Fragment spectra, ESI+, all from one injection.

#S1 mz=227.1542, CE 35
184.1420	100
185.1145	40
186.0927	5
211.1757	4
Tentative composition C15H19N2+. This scan alone may not settle the call. Much of the strong signal is not assigned to this ion. Retention 2683 s.

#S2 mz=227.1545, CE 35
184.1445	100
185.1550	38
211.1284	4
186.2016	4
The ion is C15H19N2+. This scan alone may not settle the call. Much of the strong signal is not assigned to this ion. Retention 2682 s.

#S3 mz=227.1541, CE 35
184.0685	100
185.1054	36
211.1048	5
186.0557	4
The ion is C15H19N2+. This scan alone may not settle the call. Much of the strong signal is not assigned to this ion. Retention 2684 s.

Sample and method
MS platform: LTQ-FT (Thermo Fisher Scientific)
Sample: a blank or control run
Title: Lotus japonicus flower metabolite analysis
Repository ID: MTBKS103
